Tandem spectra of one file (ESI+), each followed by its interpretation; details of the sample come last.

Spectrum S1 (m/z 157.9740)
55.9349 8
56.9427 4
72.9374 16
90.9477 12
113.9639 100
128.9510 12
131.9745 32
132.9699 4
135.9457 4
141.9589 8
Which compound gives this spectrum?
Likely inorganic or metal-containing ion. Retention time: 0.9 min.

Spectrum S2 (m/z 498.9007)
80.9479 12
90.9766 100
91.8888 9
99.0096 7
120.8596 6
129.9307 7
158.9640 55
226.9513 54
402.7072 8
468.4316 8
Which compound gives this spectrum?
Probably not a sample metabolite as such: salt cluster ion, C7H3O10F6Na6+. Retention time: 6.0 min.

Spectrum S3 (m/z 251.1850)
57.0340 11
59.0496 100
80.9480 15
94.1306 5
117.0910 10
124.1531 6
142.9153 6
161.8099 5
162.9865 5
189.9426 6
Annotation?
Ion C12H27O5+, likely [M+H]+ of C12H26O5; structure open. Class: Organooxygen compounds. A better scan would help confirm this. Retention time: 2.8 min.
Peak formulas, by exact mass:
  m/z 57.0340 C3H5O+
  m/z 59.0496 C3H7O+
  m/z 117.0910 C6H13O2+
Chance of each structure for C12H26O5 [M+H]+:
  Tetrapropylene glycol, CC(O)COC(C)COC(C)COC(C)CO 48%
  CC(O)COCC(C)OC(C)COCC(C)O 6%
  1-[2-[2-(2-hydroxypropoxy)propoxy]propoxy]propan-2-ol, CC(O)COCC(C)OCC(C)OCC(C)O 5%
  3-[3-[3-(3-hydroxypropoxy)propoxy]propoxy]propan-1-ol, OCCCOCCCOCCCOCCCO 3%
  other 38%

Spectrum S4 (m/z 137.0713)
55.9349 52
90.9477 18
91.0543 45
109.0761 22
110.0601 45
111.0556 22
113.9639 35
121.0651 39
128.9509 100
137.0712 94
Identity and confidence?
Ion formula probably C7H9N2O+. This ion alone may not settle the call. Retention time: 0.4 min.

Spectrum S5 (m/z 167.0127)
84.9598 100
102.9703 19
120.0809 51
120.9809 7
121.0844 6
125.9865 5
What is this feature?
Probably not a sample metabolite as such: calcium adduct ion, CaC5H7N2O2+. Retention time: 0.7 min.

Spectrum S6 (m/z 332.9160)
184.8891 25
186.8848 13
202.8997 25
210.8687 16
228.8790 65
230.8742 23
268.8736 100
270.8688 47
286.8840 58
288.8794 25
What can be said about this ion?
Likely inorganic or metal-containing ion. Retention time: 8.3 min.

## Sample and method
Acquired on: Q Exactive
Sample: run type: blank
Title: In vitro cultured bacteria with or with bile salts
Tags: Bile acids, Mono-culture
MassIVE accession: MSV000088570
